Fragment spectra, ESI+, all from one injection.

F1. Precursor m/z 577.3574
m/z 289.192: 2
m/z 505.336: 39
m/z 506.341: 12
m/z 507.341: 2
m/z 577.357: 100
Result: Likely formula C27H54O11 ([M+Na]+, ion C27H54NaO11+). Likely class: Organooxygen compounds. Another ion of the same compound would help confirm this. (p = 0.87). RT 323 s.

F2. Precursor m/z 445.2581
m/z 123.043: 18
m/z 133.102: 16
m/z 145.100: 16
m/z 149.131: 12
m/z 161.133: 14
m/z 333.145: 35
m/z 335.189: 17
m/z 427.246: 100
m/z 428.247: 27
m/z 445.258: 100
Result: Likely formula C24H38O6 ([M+Na]+, ion C24H38NaO6+). Likely class: Steroids and steroid derivatives. This scan alone may not settle the call. (p = 0.89). RT 314 s.
Peak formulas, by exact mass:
  133.102 = C10H13+
  161.133 = C12H17+
  335.189 = C19H27O5+ loss of C5H11NaO
  427.246 = C24H36NaO5+ loss of H2O
  445.258 = C24H38NaO6+ precursor

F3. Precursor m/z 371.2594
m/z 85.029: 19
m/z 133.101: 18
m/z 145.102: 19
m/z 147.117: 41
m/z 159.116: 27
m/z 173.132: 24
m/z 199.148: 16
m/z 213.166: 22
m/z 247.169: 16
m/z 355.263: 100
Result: Ion formula C24H35O3+; adduct and structure open. Likely class: Steroids and steroid derivatives. (p = 1.00). RT 351 s.
Peak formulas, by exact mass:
  85.029 = C4H5O2+
  133.101 = C10H13+
  145.102 = C11H13+
  147.117 = C11H15+
  159.116 = C12H15+
  173.132 = C13H17+ loss of C11H18O3
  199.148 = C15H19+ loss of C9H16O3
  213.166 = C16H21+ loss of C8H14O3
  247.169 = C16H23O2+ loss of C8H12O

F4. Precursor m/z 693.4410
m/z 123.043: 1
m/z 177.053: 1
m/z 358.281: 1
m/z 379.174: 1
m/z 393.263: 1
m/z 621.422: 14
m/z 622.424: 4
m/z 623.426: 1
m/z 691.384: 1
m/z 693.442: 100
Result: Likely formula C33H66O13 ([M+Na]+, ion C33H66NaO13+). Another ion of the same compound would help confirm this. (p = 0.81). RT 359 s.

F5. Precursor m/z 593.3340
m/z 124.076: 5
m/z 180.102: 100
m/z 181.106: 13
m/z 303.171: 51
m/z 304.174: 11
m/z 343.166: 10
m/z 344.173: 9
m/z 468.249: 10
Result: [M+H]+ of C33H44N4O6; best candidate, uncertain: Urobilinogen, CCC1=C(C)C(Cc2[nH]c(Cc3[nH]c(CC4NC(=O)C(C)=C4CC)c(C)c3CCC(=O)O)c(CCC(=O)O)c2C)NC1=O. Likely class: Tetrapyrroles and derivatives. (p = 0.65). RT 323 s.
Peak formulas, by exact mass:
  124.076 = C7H10NO+
  180.102 = C10H14NO2+
  303.171 = C17H23N2O3+
  343.166 = C19H23N2O4+
Chance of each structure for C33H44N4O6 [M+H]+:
  Urobilinogen, CCC1=C(C)C(Cc2[nH]c(Cc3[nH]c(CC4NC(=O)C(C)=C4CC)c(C)c3CCC(=O)O)c(CCC(=O)O)c2C)NC1=O: 65%
  CCC1=C(C)C(Cc2[nH]c(Cc3[nH]c(CC4NC(=O)C(CC)=C4C)c(C)c3CCC(=O)O)c(CCC(=O)O)c2C)NC1=O: 6%
  not listed: 29%

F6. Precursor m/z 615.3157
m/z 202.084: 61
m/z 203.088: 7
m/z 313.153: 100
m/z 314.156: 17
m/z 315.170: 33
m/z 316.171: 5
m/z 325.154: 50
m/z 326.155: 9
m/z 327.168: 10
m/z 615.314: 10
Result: [M+Na]+ of C33H44N4O6; best candidate, uncertain: Urobilinogen, CCC1=C(C)C(Cc2[nH]c(Cc3[nH]c(CC4NC(=O)C(C)=C4CC)c(C)c3CCC(=O)O)c(CCC(=O)O)c2C)NC1=O. Likely class: Tetrapyrroles and derivatives. (p = 0.57). RT 328 s.
Chance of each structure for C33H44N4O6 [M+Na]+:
  Urobilinogen, CCC1=C(C)C(Cc2[nH]c(Cc3[nH]c(CC4NC(=O)C(C)=C4CC)c(C)c3CCC(=O)O)c(CCC(=O)O)c2C)NC1=O: 57%
  CCC1=C(C)C(Cc2[nH]c(Cc3[nH]c(CC4NC(=O)C(CC)=C4C)c(C)c3CCC(=O)O)c(CCC(=O)O)c2C)NC1=O: 16%
  not listed: 27%

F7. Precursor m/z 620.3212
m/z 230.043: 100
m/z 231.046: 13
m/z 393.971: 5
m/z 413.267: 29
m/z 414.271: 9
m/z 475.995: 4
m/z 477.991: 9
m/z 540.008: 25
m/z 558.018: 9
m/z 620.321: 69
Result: Tentative composition C34H47NNaO8+. Another ion of the same compound would help confirm this. (p = 0.70). RT 355 s.

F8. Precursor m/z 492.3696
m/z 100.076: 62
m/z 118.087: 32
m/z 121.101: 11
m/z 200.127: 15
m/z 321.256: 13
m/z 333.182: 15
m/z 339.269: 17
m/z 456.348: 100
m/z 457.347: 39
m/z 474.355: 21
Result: [M+H]+ of C29H49NO5; a weak lead is Val-DCA, CC(C)C(NC(=O)CCC(C)C1CCC2C3CCC4CC(O)CCC4(C)C3CC(O)C12C)C(=O)O or something close to it. Likely class: Steroids and steroid derivatives. (p = 0.69). RT 343 s.
Peak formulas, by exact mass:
  100.076 = C5H10NO+
  118.087 = C5H12NO2+
  121.101 = C9H13+
  200.127 = C10H18NO3+
  456.348 = C29H46NO3+ loss of 2 H2O
  474.355 = C29H48NO4+ loss of H2O

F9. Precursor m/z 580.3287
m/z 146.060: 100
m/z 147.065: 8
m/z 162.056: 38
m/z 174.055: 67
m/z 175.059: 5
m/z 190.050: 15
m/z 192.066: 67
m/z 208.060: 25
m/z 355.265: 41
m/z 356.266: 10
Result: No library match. Formula candidates: C34H46NO7+ 0.27; C29H51NNaO7S+ 0.10; C27H51NO10P+ 0.08. RT 356 s.

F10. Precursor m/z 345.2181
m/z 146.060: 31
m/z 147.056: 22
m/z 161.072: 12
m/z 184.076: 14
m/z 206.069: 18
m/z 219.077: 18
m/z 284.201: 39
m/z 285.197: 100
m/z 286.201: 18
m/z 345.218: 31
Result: Likely formula C20H28N2O3 ([M+H]+, ion C20H29N2O3+). (p = 0.85). RT 328 s.
Peak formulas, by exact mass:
  146.060 = C9H8NO+ loss of C11H21NO2
  147.056 = C8H7N2O+ loss of C12H22O2
  161.072 = C9H9N2O+ loss of C11H20O2
  184.076 = C12H10NO+ loss of C8H19NO2
  219.077 = C11H11N2O3+ loss of C9H18
  284.201 = C19H26NO+ loss of CH3NO2
  285.197 = C18H25N2O+ loss of C2H4O2
  345.218 = C20H29N2O3+ precursor

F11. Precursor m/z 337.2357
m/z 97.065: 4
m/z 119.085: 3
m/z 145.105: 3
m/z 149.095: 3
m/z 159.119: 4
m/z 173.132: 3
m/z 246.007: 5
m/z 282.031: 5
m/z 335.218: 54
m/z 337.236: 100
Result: Tentative composition C20H33O4+. This scan alone may not settle the call. RT 340 s.

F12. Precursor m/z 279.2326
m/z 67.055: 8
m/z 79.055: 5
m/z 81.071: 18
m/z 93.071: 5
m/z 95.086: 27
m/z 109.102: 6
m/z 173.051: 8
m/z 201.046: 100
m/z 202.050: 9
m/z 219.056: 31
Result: Ion formula C18H31O2+; adduct and structure open. Some main peaks are unassigned, so the spectrum may be mixed. RT 309 s.

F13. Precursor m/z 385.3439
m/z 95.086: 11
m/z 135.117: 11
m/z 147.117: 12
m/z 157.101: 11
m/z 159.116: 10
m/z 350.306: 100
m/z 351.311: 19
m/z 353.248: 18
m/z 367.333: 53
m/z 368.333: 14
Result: Tentative composition C22H45N2O3+. (p = 0.69). RT 316 s.
Peak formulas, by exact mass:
  95.086 = C7H11+
  135.117 = C10H15+
  147.117 = C11H15+
  157.101 = C12H13+
  159.116 = C12H15+
  350.306 = C22H40NO2+ loss of H2O + NH3
  367.333 = C22H43N2O2+ loss of H2O

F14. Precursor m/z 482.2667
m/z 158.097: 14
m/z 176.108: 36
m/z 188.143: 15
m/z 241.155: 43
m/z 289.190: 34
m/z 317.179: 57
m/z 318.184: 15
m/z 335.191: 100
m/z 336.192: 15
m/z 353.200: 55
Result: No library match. Formula candidates: C27H36N3O5+ 0.10. RT 315 s.

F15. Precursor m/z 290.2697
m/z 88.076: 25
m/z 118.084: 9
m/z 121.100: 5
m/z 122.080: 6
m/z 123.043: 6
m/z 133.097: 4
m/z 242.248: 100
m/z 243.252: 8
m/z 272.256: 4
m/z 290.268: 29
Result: Likely formula C16H35NO3 ([M+H]+, ion C16H36NO3+). Likely class: Organonitrogen compounds. (p = 0.80). RT 325 s.
Peak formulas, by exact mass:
  88.076 = C4H10NO+
  121.100 = C9H13+ loss of C7H23NO3
  122.080 = C4H12NO3+ loss of C12H24
  242.248 = C15H32NO+ loss of CH4O2
  272.256 = C16H34NO2+ loss of H2O
  290.268 = C16H36NO3+ precursor
Chance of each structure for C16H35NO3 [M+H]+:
  N,N-bis(2-hydroxyethyl)dodecan-1-amine oxide, CCCCCCCCCCCC[N+]([O-])(CCO)CCO: 46%
  not listed: 54%

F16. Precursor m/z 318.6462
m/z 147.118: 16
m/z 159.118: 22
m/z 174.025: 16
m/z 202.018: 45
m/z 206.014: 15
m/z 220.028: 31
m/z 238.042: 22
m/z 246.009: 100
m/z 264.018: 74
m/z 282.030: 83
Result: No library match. No formula scored well. RT 356 s.

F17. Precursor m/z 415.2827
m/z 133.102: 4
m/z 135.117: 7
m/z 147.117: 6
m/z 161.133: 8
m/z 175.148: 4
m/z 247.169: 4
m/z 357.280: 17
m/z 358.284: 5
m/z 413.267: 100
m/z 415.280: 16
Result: Ion formula C24H40NaO4+; adduct and structure open. RT 344 s.

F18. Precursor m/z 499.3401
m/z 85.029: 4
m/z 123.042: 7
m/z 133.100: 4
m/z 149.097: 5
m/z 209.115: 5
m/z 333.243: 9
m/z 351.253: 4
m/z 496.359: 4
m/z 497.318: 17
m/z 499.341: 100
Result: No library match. No formula scored well. Low-mass fragments fit 85.029 C4H5O2+. RT 332 s.

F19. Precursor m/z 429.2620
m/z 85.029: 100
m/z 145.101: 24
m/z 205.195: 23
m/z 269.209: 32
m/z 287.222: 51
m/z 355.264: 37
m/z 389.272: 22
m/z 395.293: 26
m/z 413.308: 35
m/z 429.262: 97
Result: Tentative composition C24H38NaO5+. This scan alone may not settle the call. (p = 0.78). RT 317 s.
Peak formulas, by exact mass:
  85.029 = C4H5O2+
  145.101 = C11H13+
  205.195 = C15H25+
  287.222 = C16H31O4+ loss of C8H7NaO
  389.272 = C24H37O4+ loss of HNaO
  429.262 = C24H38NaO5+ precursor

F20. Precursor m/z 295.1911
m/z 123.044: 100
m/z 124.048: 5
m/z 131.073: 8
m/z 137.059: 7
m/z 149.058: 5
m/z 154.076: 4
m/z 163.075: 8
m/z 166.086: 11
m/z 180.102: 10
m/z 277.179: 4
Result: Likely formula C17H26O4 ([M+H]+, ion C17H27O4+). This scan alone may not settle the call. (p = 0.70). RT 326 s.
Peak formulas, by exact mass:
  123.044 = C7H7O2+ loss of C10H20O2
  137.059 = C8H9O2+ loss of C9H18O2
  149.058 = C9H9O2+ loss of C8H18O2
  163.075 = C10H11O2+ loss of C7H16O2
  277.179 = C17H25O3+ loss of H2O

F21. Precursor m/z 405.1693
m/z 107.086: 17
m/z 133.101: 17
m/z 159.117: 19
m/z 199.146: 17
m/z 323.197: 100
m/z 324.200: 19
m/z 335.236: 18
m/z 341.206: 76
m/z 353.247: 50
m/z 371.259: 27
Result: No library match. No formula scored well. Low-mass fragments fit 159.117 C12H15+, 107.086 C8H11+. RT 311 s.

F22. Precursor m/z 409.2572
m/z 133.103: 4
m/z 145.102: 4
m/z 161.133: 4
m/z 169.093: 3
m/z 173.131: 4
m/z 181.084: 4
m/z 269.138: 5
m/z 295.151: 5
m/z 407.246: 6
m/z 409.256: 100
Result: Tentative composition C23H37O6+. This scan alone may not settle the call. (p = 0.73). RT 339 s.
Peak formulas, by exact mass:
  133.103 = C10H13+
  145.102 = C11H13+
  161.133 = C12H17+
  173.131 = C13H17+
  269.138 = C14H21O5+ loss of C9H16O
  295.151 = C16H23O5+ loss of C7H14O
  409.256 = C23H37O6+ precursor
Chance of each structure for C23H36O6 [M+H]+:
  Mevinic acid, CCC(C)C(=O)OC1CCC=C2C=CC(C)C(CCC(O)CC(O)CC(=O)O)C21: 15%
  not listed: 85%

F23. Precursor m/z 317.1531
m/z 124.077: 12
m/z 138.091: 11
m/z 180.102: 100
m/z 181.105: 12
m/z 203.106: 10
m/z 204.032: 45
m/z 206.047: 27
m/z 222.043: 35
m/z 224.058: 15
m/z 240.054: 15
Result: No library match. No formula scored well. Low-mass fragments fit 124.077 C7H10NO+. RT 327 s.

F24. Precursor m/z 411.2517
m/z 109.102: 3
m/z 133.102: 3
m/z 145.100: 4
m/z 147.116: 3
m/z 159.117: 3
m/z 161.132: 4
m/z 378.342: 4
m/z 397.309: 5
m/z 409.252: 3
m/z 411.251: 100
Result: Tentative composition C24H36NaO4+. This scan alone may not settle the call. (p = 0.78). RT 349 s.
Peak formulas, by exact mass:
  109.102 = C8H13+
  133.102 = C10H13+
  147.116 = C11H15+
  159.117 = C12H15+
  161.132 = C12H17+
  411.251 = C24H36NaO4+ precursor

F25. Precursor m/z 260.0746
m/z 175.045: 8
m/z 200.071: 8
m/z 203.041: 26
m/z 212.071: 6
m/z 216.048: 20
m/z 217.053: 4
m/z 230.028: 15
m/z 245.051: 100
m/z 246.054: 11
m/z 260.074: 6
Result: Likely formula C14H13NO2S ([M+H]+, ion C14H14NO2S+). (p = 0.88). RT 357 s.
Peak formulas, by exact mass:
  200.071 = C12H10NO2+ loss of C2H4S
  212.071 = C13H10NO2+ loss of CH4S
  216.048 = C12H10NOS+ loss of C2H4O
  230.028 = C12H8NO2S+ loss of C2H6
  260.074 = C14H14NO2S+ precursor

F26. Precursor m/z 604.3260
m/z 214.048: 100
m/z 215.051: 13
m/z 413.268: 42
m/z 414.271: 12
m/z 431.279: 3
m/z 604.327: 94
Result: Tentative composition C34H47NNaO7+. (p = 0.64). RT 370 s.
Chance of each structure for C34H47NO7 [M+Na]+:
  CC(CCC(=O)O)C1CCC2C3C(O)CC4CC(OC(=O)CC5C(=O)Nc6ccccc65)CCC4(C)C3CC(O)C12C (in silico): 23%
  not listed: 77%

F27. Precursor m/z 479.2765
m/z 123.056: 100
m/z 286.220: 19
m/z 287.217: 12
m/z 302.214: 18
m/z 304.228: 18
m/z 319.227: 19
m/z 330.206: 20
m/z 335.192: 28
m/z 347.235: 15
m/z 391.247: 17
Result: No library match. No formula scored well. Precursor loses C5H8O4 to 347.235. RT 324 s.

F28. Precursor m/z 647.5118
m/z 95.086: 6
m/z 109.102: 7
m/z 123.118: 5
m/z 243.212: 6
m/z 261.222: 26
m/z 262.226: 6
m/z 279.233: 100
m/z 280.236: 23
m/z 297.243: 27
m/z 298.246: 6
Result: Tentative composition C36H71O9+. (p = 0.57). RT 367 s.
Peak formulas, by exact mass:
  95.086 = C7H11+
  109.102 = C8H13+
  123.118 = C9H15+
  243.212 = C18H27+
  261.222 = C18H29O+
  279.233 = C18H31O2+
  297.243 = C18H33O3+

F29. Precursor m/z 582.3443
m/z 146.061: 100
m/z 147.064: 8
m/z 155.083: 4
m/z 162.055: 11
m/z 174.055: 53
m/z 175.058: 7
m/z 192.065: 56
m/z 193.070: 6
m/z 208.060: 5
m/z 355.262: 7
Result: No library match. Formula candidates: C31H52NO7S+ 0.11. RT 349 s.

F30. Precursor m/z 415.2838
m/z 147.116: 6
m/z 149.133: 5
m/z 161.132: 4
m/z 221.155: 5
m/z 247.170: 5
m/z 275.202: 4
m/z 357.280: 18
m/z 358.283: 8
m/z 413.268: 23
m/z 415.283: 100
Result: Ion formula C24H40NaO4+; adduct and structure open. Likely class: Steroids and steroid derivatives. (p = 1.00). RT 366 s.
Peak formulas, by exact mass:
  147.116 = C11H15+
  149.133 = C11H17+
  161.132 = C12H17+
  221.155 = C14H21O2+ loss of C10H19NaO2
  247.170 = C16H23O2+ loss of C8H17NaO2
  275.202 = C18H27O2+ loss of C6H13NaO2
  415.283 = C24H40NaO4+ precursor

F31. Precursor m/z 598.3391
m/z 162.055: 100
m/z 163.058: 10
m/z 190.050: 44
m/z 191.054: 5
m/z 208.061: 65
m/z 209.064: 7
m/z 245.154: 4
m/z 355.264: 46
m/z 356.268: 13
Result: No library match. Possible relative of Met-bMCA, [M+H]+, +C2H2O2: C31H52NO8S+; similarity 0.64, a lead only. Formula candidates: C34H48NO8+ 0.23; C31H52NO8S+ 0.14. RT 355 s.

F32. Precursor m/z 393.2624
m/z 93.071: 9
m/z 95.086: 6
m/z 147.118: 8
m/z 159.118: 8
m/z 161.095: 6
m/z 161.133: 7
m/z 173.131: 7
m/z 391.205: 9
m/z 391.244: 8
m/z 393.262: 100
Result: Tentative composition C23H37O5+. (p = 0.63). RT 369 s.
Peak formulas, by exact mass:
  93.071 = C7H9+
  95.086 = C7H11+
  147.118 = C11H15+
  159.118 = C12H15+
  161.095 = C11H13O+
  161.133 = C12H17+
  393.262 = C23H37O5+ precursor
Chance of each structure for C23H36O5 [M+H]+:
  CC(=O)OC1CCC2(C)C3CCC4(C)C(OC(C)=O)CCC4C3C(C)C2(O)C1: 40%
  CC(=O)OC1CC(O)C2(C)C(CCC3C4CCC(OC(C)=O)C4(C)CCC32)C1: 4%
  not listed: 56%

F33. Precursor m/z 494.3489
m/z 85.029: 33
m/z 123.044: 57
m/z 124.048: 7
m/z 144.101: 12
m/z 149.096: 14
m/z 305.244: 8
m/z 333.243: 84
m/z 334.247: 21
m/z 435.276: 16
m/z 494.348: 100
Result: Tentative composition C28H48NO6+. This scan alone may not settle the call. (p = 0.78). RT 339 s.
Peak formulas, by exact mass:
  85.029 = C4H5O2+
  123.044 = C7H7O2+
  144.101 = C7H14NO2+
  149.096 = C10H13O+
  333.243 = C21H33O3+ loss of C7H15NO3
  435.276 = C25H39O6+ loss of C3H9N
  494.348 = C28H48NO6+ precursor

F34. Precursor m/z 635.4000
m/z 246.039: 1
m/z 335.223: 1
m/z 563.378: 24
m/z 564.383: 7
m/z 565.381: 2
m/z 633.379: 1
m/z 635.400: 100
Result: Likely formula C30H60O12 ([M+Na]+, ion C30H60NaO12+). Another ion of the same compound would help confirm this. (p = 0.79). RT 342 s.

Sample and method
Sample origin: Mus musculus
MS platform: maXis
Preparation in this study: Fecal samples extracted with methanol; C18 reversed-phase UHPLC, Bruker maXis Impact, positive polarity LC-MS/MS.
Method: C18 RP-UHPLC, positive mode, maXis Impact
Material: feces
Extract: methanol
Study: SEED Mouse Fecal
Repository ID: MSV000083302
